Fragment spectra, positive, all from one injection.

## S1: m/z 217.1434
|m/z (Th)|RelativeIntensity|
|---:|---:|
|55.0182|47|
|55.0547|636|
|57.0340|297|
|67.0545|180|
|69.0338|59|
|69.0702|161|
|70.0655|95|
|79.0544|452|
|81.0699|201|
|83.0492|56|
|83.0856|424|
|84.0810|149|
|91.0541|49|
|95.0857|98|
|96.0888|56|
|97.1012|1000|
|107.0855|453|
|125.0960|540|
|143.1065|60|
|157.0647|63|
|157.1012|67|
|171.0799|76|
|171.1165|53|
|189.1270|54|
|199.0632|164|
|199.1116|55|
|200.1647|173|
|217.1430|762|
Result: Low-mass fragments fit 143.1065 C8H15O2+, 125.0960 C8H13O+, 97.1012 C7H13+, 95.0857 C7H11+, 84.0810 C5H10N+, 83.0856 C6H11+, 83.0492 C5H7O+, 81.0699 C6H9+, 70.0655 C4H8N+, 69.0702 C5H9+, 69.0338 C4H5O+, 67.0545 C5H7+, 57.0340 C3H5O+, 55.0547 C4H7+. Observed at 2.8 min.

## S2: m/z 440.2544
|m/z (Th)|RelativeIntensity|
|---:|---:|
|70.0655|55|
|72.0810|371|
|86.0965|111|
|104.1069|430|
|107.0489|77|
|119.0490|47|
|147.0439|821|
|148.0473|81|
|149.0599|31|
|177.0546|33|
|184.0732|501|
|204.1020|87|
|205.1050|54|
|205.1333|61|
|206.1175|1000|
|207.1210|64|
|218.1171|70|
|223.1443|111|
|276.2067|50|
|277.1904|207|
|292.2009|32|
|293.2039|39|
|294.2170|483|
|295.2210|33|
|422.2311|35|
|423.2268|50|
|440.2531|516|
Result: Ranked ion formulas (unconfirmed): C25H34N3O4+ 0.89. Top candidate: [M+H]+ of C25H33N3O4. Assuming C25H34N3O4+: main product ions: 423.2268 C25H31N2O4+, 294.2170 C16H28N3O2+, 277.1904 C16H25N2O2+, 276.2067 C16H26N3O+, 223.1443 C12H19N2O2+, 218.1171 C13H16NO2+, 206.1175 C12H16NO2+, 205.1333 C12H17N2O+, 204.1020 C12H14NO2+, 147.0439 C9H7O2+, 119.0490 C8H7O+, 107.0489 C7H7O+, 104.1069 C5H14NO+, 86.0965 C5H12N+, 72.0810 C4H10N+, 70.0655 C4H8N+. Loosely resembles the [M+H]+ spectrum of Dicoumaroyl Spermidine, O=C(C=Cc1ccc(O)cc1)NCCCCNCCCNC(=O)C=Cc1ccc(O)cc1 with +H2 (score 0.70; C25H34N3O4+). Observed at 2.9 min.

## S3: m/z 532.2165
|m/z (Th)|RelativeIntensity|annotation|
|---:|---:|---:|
|70.0654|418|C4H8N+|
|72.0811|320|C4H10N+|
|73.0286|149|C3H5O2+|
|84.0443|68|C4H6NO+|
|84.0809|257|C5H10N+|
|86.0964|372|C5H12N+|
|102.0551|64|C4H8NO2+|
|110.0711|164||
|120.0808|73|C8H10N+|
|129.1021|204||
|136.0757|76|C8H10NO+|
|147.0436|66|C9H7O2+|
|177.0548|54|C10H9O3+|
|181.0496|296|C9H9O4+|
|225.0756|547|C11H13O5+|
|231.0642|226|C13H11O4+|
|265.0855|62|C17H13O3+|
|275.0540|469|C14H11O6+|
|286.0469|73||
|297.1112|53|C18H17O4+|
|304.0566|127|C15H12O7+•|
|319.0812|978|C16H15O7+|
|325.1071|66|C19H17O5+|
|329.0823|118||
|429.1183|246|C22H21O9+|
|473.1449|1000|C24H25O10+ loss of C3H9N|
|474.1515|54||
|532.2167|182|C27H34NO10+ precursor|
Result: Ion formula probably C27H34NO10+. (p = 0.59). Observed at 2.8 min.

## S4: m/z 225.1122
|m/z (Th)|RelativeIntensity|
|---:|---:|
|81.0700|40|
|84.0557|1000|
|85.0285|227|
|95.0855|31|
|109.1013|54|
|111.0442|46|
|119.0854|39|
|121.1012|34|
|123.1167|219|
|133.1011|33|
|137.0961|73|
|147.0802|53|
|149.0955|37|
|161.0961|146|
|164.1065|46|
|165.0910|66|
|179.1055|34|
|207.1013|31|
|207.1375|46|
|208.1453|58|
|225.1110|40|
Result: C12H17O4+; most likely C12H16O4 as [M+H]+. No structure assigned. Observed at 2.8 min.

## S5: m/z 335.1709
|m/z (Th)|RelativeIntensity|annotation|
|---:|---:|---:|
|69.0703|40||
|70.0654|1000|C4H8N+|
|72.0811|35||
|84.0811|43|C5H10N+|
|86.0964|86|C5H12N+|
|112.0869|459|C5H10N3+|
|120.0810|36||
|121.0643|53|C8H9O+|
|136.0618|538||
|142.1227|53|C8H16NO+|
|146.0599|96|C9H8NO+|
|147.0443|43|C9H7O2+|
|162.0547|64|C9H8NO2+|
|163.0592|31||
|177.0547|31||
|188.0708|43|C11H10NO2+|
|207.0661|32||
|259.1196|36||
|260.1218|146||
|261.1251|35||
|291.1456|33||
|292.1477|304||
|293.1516|76||
|303.1270|166||
|304.1296|38||
|316.1774|35||
|335.1697|58|C16H23N4O4+ precursor|
Result: Ion formula probably C16H23N4O4+. (p = 0.53). Observed at 2.8 min.

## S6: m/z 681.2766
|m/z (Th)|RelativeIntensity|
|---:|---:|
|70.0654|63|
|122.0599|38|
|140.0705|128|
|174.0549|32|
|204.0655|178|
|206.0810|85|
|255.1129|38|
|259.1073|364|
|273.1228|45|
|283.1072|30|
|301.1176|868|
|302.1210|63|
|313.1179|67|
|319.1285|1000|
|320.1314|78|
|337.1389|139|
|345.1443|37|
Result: Low-mass fragments fit 140.0705 C7H10NO2+, 70.0654 C4H8N+. Observed at 2.9 min.

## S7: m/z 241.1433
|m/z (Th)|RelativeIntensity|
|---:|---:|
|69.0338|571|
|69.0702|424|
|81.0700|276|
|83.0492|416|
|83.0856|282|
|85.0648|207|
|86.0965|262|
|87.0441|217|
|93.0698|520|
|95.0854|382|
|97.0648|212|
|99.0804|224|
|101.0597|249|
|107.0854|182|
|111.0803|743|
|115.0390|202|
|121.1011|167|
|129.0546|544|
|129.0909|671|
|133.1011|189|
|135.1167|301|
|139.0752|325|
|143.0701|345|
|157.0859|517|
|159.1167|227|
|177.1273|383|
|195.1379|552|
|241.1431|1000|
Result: Precursor loses CH2O2 to 195.1379, CH2O2 + H2O to 177.1273, C6H10O4 to 95.0854. Low-mass fragments fit 157.0859 C8H13O3+, 143.0701 C7H11O3+, 135.1167 C10H15+, 133.1011 C10H13+, 129.0909 C7H13O2+, 129.0546 C6H9O3+, 121.1011 C9H13+, 115.0390 C5H7O3+, 111.0803 C7H11O+, 107.0854 C8H11+, 101.0597 C5H9O2+, 99.0804 C6H11O+, 97.0648 C6H9O+, 95.0854 C7H11+, 93.0698 C7H9+, 87.0441 C4H7O2+, 86.0965 C5H12N+, 85.0648 C5H9O+, 83.0856 C6H11+, 83.0492 C5H7O+, 81.0700 C6H9+, 69.0702 C5H9+, 69.0338 C4H5O+. Often a marker: 86.0965 (leucine or isoleucine immonium); isomers are possible. Observed at 2.8 min.

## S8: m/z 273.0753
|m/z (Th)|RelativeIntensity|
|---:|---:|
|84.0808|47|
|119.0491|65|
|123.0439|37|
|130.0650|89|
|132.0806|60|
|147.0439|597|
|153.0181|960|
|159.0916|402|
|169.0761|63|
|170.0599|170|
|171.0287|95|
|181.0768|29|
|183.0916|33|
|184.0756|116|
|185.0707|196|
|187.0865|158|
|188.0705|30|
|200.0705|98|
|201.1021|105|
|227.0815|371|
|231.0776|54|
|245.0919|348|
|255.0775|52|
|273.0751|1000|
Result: [M+H]+ of C15H12O5; probably naringenin, O=C1CC(c2ccc(O)cc2)Oc2cc(O)cc(O)c21 or a near isomer. Observed at 2.9 min.

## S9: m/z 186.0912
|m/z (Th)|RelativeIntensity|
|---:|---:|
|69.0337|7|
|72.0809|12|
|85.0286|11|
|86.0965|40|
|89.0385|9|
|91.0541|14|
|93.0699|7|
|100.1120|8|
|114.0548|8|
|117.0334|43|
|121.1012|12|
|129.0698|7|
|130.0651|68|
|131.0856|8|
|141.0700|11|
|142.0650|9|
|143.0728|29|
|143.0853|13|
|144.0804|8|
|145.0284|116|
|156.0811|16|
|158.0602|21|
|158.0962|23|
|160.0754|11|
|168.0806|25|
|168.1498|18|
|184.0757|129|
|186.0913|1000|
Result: Precursor loses H2O to 168.0806, CO to 158.0962, C2H4 to 158.0602, CH2O to 156.0811. Low-mass fragments fit 158.0962 C11H12N+, 156.0811 C11H10N+, 144.0804 C10H10N+, 143.0853 C11H11+, 142.0650 C10H8N+, 141.0700 C11H9+, 131.0856 C10H11+, 130.0651 C9H8N+, 129.0698 C10H9+, 121.1012 C9H13+, 93.0699 C7H9+, 91.0541 C7H7+, 89.0385 C7H5+. Often a marker: 130.0651 (indole methylene); isomers are possible. Observed at 2.9 min.

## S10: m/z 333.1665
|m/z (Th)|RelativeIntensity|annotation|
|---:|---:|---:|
|60.0560|33||
|70.0654|37||
|132.0439|48|C8H6NO+|
|136.0617|398|C5H6N5+|
|162.0548|134|C9H8NO2+|
|245.0918|120|C13H13N2O3+ loss of C2H8N4|
|259.1187|451|C13H15N4O2+ loss of C2H6N2O|
|260.1219|31||
|274.1177|61|C14H16N3O3+ loss of CH5N3|
|284.1129|74||
|291.1446|1000|C14H19N4O3+ loss of CH2N2|
|292.1483|65||
|302.1242|572|C14H16N5O3+ loss of CH5N|
|303.1273|52||
|316.1399|45|C15H18N5O3+ loss of NH3|
|316.1766|39||
|317.0920|55||
|333.1670|604|C15H21N6O3+ precursor|
Result: Ion formula probably C15H21N6O3+. This scan alone may not settle the call. (p = 0.68). Observed at 2.9 min.

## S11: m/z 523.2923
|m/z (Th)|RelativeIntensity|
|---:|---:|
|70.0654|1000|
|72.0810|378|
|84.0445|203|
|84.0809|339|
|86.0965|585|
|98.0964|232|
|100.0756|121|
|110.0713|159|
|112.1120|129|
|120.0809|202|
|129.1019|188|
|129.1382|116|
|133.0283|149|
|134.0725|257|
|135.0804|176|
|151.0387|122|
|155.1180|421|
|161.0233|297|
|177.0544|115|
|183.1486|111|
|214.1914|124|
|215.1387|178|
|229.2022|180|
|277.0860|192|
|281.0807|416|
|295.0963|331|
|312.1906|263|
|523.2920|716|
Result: Low-mass fragments fit 155.1180 C8H15N2O+, 135.0804 C9H11O+, 129.1382 C7H17N2+, 129.1019 C6H13N2O+, 120.0809 C8H10N+, 112.1120 C7H14N+, 110.0713 C5H8N3+, 100.0756 C5H10NO+, 98.0964 C6H12N+, 86.0965 C5H12N+, 84.0809 C5H10N+, 84.0445 C4H6NO+, 72.0810 C4H10N+, 70.0654 C4H8N+. Often a marker: 120.0809 (phenylalanine immonium), 110.0713 (histidine immonium), 86.0965 (leucine or isoleucine immonium); isomers are possible. Observed at 2.8 min.

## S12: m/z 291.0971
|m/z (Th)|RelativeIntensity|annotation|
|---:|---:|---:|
|118.0862|81||
|122.0270|59||
|130.0651|982|C9H8N+|
|131.0685|45||
|132.0807|154|C9H10N+|
|136.0617|46||
|144.0807|49|C10H10N+|
|146.0599|161|C9H8NO+|
|159.0916|1000|C10H11N2+|
|160.0756|59|C10H10NO+|
|170.0599|401|C11H8NO+|
|183.0918|61|C12H11N2+|
|184.0756|287|C12H10NO+|
|185.0706|401|C11H9N2O+|
|187.0866|80|C11H11N2O+|
|188.0705|920|C11H10NO2+|
|189.0742|50||
|200.0704|136|C12H10NO2+ loss of C2H5NO3|
|201.1020|261|C12H13N2O+ loss of C2H2O4|
|204.1020|48|C12H14NO2+ loss of C2HNO3|
|227.0815|825|C13H11N2O2+ loss of CH2O2 + H2O|
|228.0845|62||
|229.0969|46|C13H13N2O2+ loss of CH2O3|
|231.0767|51|C12H11N2O3+ loss of C2H4O2|
|245.0919|952|C13H13N2O3+ loss of CH2O2|
|246.0950|70||
|255.0761|67|C14H11N2O3+ loss of 2 H2O|
|273.0865|106|C14H13N2O4+ loss of H2O|
Result: [M+H]+ of C14H14N2O5; best candidate, uncertain: Malonyltryptophan, O=C(O)CC(=O)NC(Cc1c[nH]c2ccccc12)C(=O)O. (p = 0.68). Observed at 2.9 min.
Possible structures for C14H14N2O5 [M+H]+ (probability): Malonyltryptophan, O=C(O)CC(=O)NC(Cc1c[nH]c2ccccc12)C(=O)O 68%; something else 32%

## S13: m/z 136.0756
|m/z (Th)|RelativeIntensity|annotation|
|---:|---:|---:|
|55.0183|15|C3H3O+ loss of C5H7N|
|55.0547|17|C4H7+ loss of C4H3NO|
|67.0545|76|C5H7+ loss of C3H3NO|
|68.0498|30|C4H6N+ loss of C4H4O|
|69.0338|84|C4H5O+ loss of C4H5N|
|79.0544|76|C6H7+ loss of C2H3NO|
|80.0496|29|C5H6N+ loss of C3H4O|
|81.0700|40|C6H9+ loss of C2HNO|
|89.0386|17|C7H5+ loss of CH5NO|
|91.0542|99|C7H7+ loss of CH3NO|
|93.0699|89|C7H9+ loss of HNCO|
|95.0492|23|C6H7O+ loss of C2H3N|
|95.0855|19||
|105.0697|13||
|106.0651|8|C7H8N+ loss of CH2O|
|107.0490|24|C7H7O+ loss of CH3N|
|107.0855|143||
|108.0808|27|C7H10N+ loss of CO|
|108.0888|19||
|109.0648|25|C7H9O+ loss of HCN|
|109.1012|92||
|117.0334|8||
|117.0699|14||
|118.0650|70|C8H8N+ loss of H2O|
|119.0490|24|C8H7O+ loss of NH3|
|119.0855|18||
|122.0364|22||
|136.0756|1000|C8H10NO+ precursor|
Result: Ion formula C8H10NO+; adduct and structure open. (p = 1.00). Observed at 2.8 min.

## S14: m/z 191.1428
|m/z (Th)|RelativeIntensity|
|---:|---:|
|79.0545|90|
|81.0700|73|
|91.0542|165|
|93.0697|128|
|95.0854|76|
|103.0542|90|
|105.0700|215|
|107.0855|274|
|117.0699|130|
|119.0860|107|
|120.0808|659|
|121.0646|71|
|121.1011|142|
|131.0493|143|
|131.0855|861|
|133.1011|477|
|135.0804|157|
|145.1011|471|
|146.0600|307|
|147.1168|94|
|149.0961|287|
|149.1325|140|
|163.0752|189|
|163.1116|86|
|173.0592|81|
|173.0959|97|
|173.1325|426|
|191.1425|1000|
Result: Precursor loses H2O to 173.1325, C3H6 to 149.0961, C2H6O to 145.1011, C4H8 to 135.0804. Low-mass fragments fit 173.1325 C13H17+, 163.1116 C11H15O+, 149.1325 C11H17+, 149.0961 C10H13O+, 147.1168 C11H15+, 145.1011 C11H13+, 135.0804 C9H11O+, 133.1011 C10H13+, 131.0855 C10H11+, 121.1011 C9H13+, 121.0646 C8H9O+, 120.0808 C8H10N+, 119.0860 C9H11+, 117.0699 C9H9+, 107.0855 C8H11+, 105.0700 C8H9+, 103.0542 C8H7+, 95.0854 C7H11+, 93.0697 C7H9+, 91.0542 C7H7+, 81.0700 C6H9+, 79.0545 C6H7+. Often a marker: 120.0808 (phenylalanine immonium), 91.0542 (benzyl or tropylium); isomers are possible. Observed at 2.9 min.

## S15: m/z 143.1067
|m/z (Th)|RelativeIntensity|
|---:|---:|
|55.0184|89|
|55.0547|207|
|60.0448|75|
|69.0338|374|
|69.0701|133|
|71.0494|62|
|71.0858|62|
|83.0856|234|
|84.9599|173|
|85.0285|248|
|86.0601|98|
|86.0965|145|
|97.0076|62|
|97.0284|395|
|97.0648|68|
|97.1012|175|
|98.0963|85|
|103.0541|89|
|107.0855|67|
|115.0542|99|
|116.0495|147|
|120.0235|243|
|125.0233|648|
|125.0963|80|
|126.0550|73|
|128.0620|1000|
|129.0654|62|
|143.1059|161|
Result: Precursor loses CH2O2 to 97.1012, C2H4O2 to 83.0856. Low-mass fragments fit 125.0963 C8H13O+, 98.0963 C6H12N+, 97.1012 C7H13+, 97.0648 C6H9O+, 86.0965 C5H12N+, 86.0601 C4H8NO+, 85.0285 C4H5O2+, 83.0856 C6H11+, 71.0858 C5H11+, 71.0494 C4H7O+, 69.0701 C5H9+, 69.0338 C4H5O+, 55.0547 C4H7+, 55.0184 C3H3O+. Observed at 2.8 min.

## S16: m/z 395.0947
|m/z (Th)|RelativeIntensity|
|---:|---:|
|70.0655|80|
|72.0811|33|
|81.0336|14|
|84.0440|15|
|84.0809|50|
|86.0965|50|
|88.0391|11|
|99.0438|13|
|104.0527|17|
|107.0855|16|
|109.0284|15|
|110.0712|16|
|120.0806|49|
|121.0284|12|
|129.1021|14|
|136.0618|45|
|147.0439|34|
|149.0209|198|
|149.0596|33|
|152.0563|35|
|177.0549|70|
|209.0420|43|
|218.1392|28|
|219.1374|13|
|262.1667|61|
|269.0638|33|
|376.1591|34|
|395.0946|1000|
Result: Low-mass fragments fit 136.0618 C5H6N5+, 129.1021 C6H13N2O+, 120.0806 C8H10N+, 110.0712 C5H8N3+, 109.0284 C6H5O2+, 107.0855 C8H11+, 99.0438 C5H7O2+, 88.0391 C3H6NO2+, 86.0965 C5H12N+, 84.0809 C5H10N+, 84.0440 C4H6NO+, 81.0336 C5H5O+, 72.0811 C4H10N+, 70.0655 C4H8N+. Often a marker: 136.0618 (protonated adenine), 120.0806 (phenylalanine immonium), 86.0965 (leucine or isoleucine immonium); isomers are possible. Observed at 2.9 min.

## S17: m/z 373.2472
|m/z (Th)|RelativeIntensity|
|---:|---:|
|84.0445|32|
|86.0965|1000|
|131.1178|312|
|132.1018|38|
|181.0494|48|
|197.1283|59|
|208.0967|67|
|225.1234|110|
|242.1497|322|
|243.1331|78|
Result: Low-mass fragments fit 131.1178 C6H15N2O+, 86.0965 C5H12N+. Often a marker: 86.0965 (leucine or isoleucine immonium); isomers are possible. Observed at 2.8 min.

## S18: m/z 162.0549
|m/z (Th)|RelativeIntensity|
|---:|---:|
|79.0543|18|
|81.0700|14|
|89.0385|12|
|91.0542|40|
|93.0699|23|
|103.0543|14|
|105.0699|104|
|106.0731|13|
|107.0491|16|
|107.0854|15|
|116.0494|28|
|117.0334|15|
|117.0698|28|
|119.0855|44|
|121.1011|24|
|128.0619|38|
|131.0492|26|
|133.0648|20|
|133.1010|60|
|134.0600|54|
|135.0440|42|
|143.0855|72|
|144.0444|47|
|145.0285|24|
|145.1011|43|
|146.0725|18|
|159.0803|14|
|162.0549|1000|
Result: Ion formula probably C9H8NO2+. Observed at 2.8 min.

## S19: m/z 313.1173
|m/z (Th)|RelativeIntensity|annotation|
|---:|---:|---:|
|126.0549|1000|C6H8NO2+|
|128.0706|117|C6H10NO2+|
|130.0652|68|C9H8N+|
|136.0392|65|C7H6NO2+|
|138.0548|119|C7H8NO2+|
|144.0808|50|C10H10N+|
|146.0600|258|C9H8NO+|
|151.0391|39||
|170.0600|82|C11H8NO+|
|182.0447|36||
|184.0603|351|C8H10NO4+|
|188.0705|403|C11H10NO2+|
|267.1133|30||
|313.1179|657|C17H17N2O4+ precursor|
Result: [M+H]+ of C17H16N2O4; best candidate, uncertain: Calipyridone C, Cc1cc(O)cc(=O)n1C(Cc1c[nH]c2ccccc12)C(=O)O. (p = 0.51). Observed at 2.7 min.
Possible structures for C17H16N2O4 [M+H]+ (probability): Calipyridone C, Cc1cc(O)cc(=O)n1C(Cc1c[nH]c2ccccc12)C(=O)O 51%; 2-(2,6-dihydroxyanilino)-3-(1H-indol-3-yl)propanoic acid, O=C(O)C(Cc1c[nH]c2ccccc12)Nc1c(O)cccc1O 3%; something else 46%

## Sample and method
Source given for the study: C57BL/6N
Acquired on: Q Exactive
Study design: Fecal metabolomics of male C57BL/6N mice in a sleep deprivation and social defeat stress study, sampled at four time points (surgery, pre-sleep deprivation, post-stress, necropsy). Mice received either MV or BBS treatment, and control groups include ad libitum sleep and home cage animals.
Latitude and longitude as deposited: 42.06 N, 87.67 W
Time: surgery
Material: control food
Extract: methanol-water (1:1)
Method: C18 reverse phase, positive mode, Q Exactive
Data set: ONR Primary - Stool
